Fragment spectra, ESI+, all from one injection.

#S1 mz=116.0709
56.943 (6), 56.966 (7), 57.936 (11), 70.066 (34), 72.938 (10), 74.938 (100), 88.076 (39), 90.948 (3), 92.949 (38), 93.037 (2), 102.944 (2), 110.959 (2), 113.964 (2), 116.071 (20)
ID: The ion is C5H10NO2+. May be an in-source fragment. Much of the strong signal is not assigned to this ion. RT 5.5 min.

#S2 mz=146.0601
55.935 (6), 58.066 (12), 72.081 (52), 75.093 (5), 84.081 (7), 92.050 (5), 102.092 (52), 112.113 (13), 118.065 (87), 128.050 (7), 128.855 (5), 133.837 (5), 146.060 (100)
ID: The ion is C9H8NO+. RT 6.2 min.

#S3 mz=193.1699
59.954 (5), 67.055 (5, C5H7+), 71.086 (4, C5H11+), 84.960 (5), 95.050 (5), 102.092 (5), 123.092 (24, C7H11N2+ (loss of C5H10)), 143.026 (4), 171.943 (4), 193.170 (100, C12H21N2+ (precursor))
ID: Likely formula C12H20N2 ([M+H]+, ion C12H21N2+). Confidence 0.84. RT 5.9 min.

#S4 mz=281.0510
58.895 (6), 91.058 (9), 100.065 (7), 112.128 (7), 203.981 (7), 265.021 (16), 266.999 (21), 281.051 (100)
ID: Reads as siloxane background ion. This scan alone may not settle the call. Confidence 0.93. RT 6.0 min.

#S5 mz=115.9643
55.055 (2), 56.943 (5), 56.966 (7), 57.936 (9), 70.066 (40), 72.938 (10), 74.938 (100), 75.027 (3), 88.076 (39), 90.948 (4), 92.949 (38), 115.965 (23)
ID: Probably not a sample metabolite as such: nickel adduct ion, NiC2H4NO+. Confidence 0.82. RT 6.1 min.

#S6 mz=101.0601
55.055 (67, C4H7+ (loss of CH2O2)), 57.071 (3), 59.050 (33, C3H7O+ (loss of C2H2O)), 59.931 (4), 72.938 (2), 83.086 (100), 101.060 (12, C5H9O2+ (precursor))
ID: Likely formula C5H8O2 ([M+H]+, ion C5H9O2+). Confidence 1.00. RT 5.3 min.
Possible structures for C5H8O2 [M+H]+ (probability): 5-valerolactone, O=C1CCCCO1, p=0.09; 4-pentenoic acid, C=CCCC(=O)O, p=0.08; Gamma-Valerolactone, CC1CCC(=O)O1, p=0.04; CC1COC(=O)C1, p=0.03; other, p=0.76

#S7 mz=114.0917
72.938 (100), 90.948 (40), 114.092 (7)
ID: Best ion formula, uncertain: C6H12NO+. The call may need more than this one scan. Much of the strong signal is not assigned to this ion. RT 5.4 min.

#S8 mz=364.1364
124.084 (7), 202.084 (38, C10H13NNaO2+), 229.786 (9), 263.814 (8), 364.137 (100, C16H23NNaO7+ (precursor))
ID: Likely formula C16H23NO7 ([M+Na]+, ion C16H23NNaO7+). Class: Carboxylic acids and derivatives. This ion alone may not settle the call. Confidence 0.86. RT 5.8 min.

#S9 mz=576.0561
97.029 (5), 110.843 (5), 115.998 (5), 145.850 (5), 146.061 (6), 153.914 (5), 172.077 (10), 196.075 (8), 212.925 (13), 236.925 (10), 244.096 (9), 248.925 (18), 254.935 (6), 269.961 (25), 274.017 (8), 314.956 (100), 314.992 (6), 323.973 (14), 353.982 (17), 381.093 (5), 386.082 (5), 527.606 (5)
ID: Reads as inorganic or metal-containing ion. Confidence 0.65. RT 6.0 min.

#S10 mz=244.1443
70.066 (2), 97.029 (8), 118.065 (3), 127.087 (4, C6H11N2O+), 130.065 (12, C9H8N+), 154.065 (3), 156.081 (7, C11H10N+ (loss of C3H8N2O)), 157.076 (5, C10H9N2+ (loss of C4H9NO)), 158.060 (16, C10H8NO+ (loss of C4H10N2)), 168.081 (4, C12H10N+ (loss of C2H8N2O)), 170.060 (3), 170.096 (5), 172.076 (4), 180.081 (3), 183.068 (3), 184.076 (9, C12H10NO+ (loss of C2H8N2)), 198.092 (7, C13H12NO+ (loss of CH6N2)), 208.077 (3), 214.086 (4), 226.088 (5), 226.134 (100, C14H16N3+ (loss of H2O)), 244.144 (19, C14H18N3O+ (precursor))
ID: Likely formula C14H17N3O ([M+H]+, ion C14H18N3O+). Confidence 0.76. RT 6.2 min.

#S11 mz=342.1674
86.097 (12, C5H12N+), 104.107 (72, C5H14NO+), 159.102 (13, C8H15O3+), 184.073 (100, C5H15NO4P+)
ID: Tentatively the lipid LPC 5:0 (C13H28NO7P, [M+H]+). Confidence 0.53. RT 5.5 min.

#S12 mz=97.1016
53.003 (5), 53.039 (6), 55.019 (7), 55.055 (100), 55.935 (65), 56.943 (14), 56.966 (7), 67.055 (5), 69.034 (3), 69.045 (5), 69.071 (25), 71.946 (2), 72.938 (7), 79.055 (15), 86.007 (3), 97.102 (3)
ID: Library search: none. No confident formula. Losses from the precursor: C2H4 to 69.071, C3H6 to 55.055. Low-mass fragments fit 69.071 C5H9+, 67.055 C5H7+, 53.039 C4H5+. RT 6.4 min.

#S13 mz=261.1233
50.079 (3), 58.066 (6, C3H8N+), 70.066 (13, C4H8N+), 73.088 (3), 84.081 (9, C5H10N+), 98.060 (4, C5H8NO+), 100.890 (4), 116.071 (47, C5H10NO2+), 128.072 (5, C6H10NO2+), 130.065 (5, C9H8N+), 132.045 (4, C8H6NO+), 150.877 (3), 158.060 (28, C10H8NO+), 160.076 (13, C10H10NO+), 175.087 (41, C10H11N2O+ (loss of C4H6O2)), 176.070 (4), 215.118 (31, C13H15N2O+ (loss of CH2O2)), 261.123 (100, C14H17N2O3+ (precursor))
ID: Likely formula C14H16N2O3 ([M+H]+, ion C14H17N2O3+). Class: Carboxylic acids and derivatives. Confidence 0.87. RT 5.5 min.
Possible structures for C14H16N2O3 [M+H]+ (probability): CC1(C)NC(C(=O)O)CC12C(O)=Nc1ccccc12 (in silico), p=0.13; CCC1NC(C(=O)O)CC12C(=O)Nc1ccccc12 (in silico), p=0.05; other, p=0.82

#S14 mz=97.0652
53.003 (4, C3HO+ (loss of C3H8)), 53.039 (4, C4H5+ (loss of C2H4O)), 55.019 (4, C3H3O+ (loss of C3H6)), 55.055 (91, C4H7+ (loss of C2H2O)), 55.935 (60), 56.943 (13), 56.966 (5), 67.055 (5, C5H7+ (loss of CH2O)), 69.034 (4, C4H5O+ (loss of C2H4)), 69.045 (5), 69.071 (23, C5H9+ (loss of CO)), 72.938 (7), 79.055 (16, C6H7+ (loss of H2O)), 88.030 (2), 97.065 (100, C6H9O+ (precursor))
ID: Best ion formula, uncertain: C6H9O+. Confidence 0.81. RT 5.6 min.

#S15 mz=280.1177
85.029 (12, C4H5O2+), 97.029 (3), 118.065 (100, C8H8N+), 127.039 (3), 130.065 (12, C9H8N+), 160.076 (7, C10H10NO+)
ID: Tentatively iglu#1, OCC1OC(n2ccc3ccccc32)C(O)C(O)C1O (C14H17NO5, [M+H]+). Confidence 0.53. RT 5.8 min.
Possible structures for C14H17NO5 [M+H]+ (probability): iglu#1, OCC1OC(n2ccc3ccccc32)C(O)C(O)C1O, p=0.53; other, p=0.47

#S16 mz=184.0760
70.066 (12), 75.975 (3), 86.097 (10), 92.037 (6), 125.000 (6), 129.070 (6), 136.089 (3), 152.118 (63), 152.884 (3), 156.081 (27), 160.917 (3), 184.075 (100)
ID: The ion is C12H10NO+. May be an in-source fragment. RT 6.0 min.

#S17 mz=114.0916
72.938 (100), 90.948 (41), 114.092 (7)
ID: Best ion formula, uncertain: C6H12NO+. The call may need more than this one scan. Much of the strong signal is not assigned to this ion. RT 6.1 min.

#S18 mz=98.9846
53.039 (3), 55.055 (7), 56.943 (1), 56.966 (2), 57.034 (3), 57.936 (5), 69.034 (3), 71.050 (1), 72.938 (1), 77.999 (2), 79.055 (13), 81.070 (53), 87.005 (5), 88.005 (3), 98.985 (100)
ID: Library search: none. No confident formula. RT 6.1 min.

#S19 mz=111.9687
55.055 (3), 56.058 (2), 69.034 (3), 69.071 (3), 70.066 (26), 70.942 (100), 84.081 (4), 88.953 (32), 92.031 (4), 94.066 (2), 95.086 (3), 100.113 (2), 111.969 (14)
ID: Reads as inorganic or metal-containing ion. Confidence 0.80. RT 5.5 min.

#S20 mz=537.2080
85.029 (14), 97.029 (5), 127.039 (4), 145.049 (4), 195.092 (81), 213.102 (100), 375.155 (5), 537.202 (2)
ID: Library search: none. No confident formula. Losses from the precursor: C12H20O10 to 213.102. Low-mass fragments fit 85.029 C4H5O2+. RT 6.0 min.

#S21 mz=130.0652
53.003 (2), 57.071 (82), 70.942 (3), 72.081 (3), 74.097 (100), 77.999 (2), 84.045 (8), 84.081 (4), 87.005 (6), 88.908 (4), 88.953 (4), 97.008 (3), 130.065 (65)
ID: Best ion formula, uncertain: C9H8N+. May be an in-source fragment. RT 5.7 min.

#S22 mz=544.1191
83.011 (6, C2H4NaO2+), 99.044 (2), 118.065 (5, C8H8N+), 120.966 (56), 146.060 (8, C9H8NO+), 167.031 (6, C6H8NaO4+), 184.075 (2), 185.042 (8, C6H10NaO5+), 222.999 (2), 224.068 (25), 244.097 (10), 262.107 (11), 265.008 (33), 284.089 (100, C13H16O7+•), 302.100 (4), 382.066 (50)
ID: Best ion formula, uncertain: C20H28NNaO13P+. Confidence 0.53. RT 6.0 min.

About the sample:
Species: Caenorhabditis elegans
Instrument: Q Exactive HF
Genotype: glo-1 null mutant
Material: worm body (endo-metabolome)
Method: MS2 acquisition: top5
Study: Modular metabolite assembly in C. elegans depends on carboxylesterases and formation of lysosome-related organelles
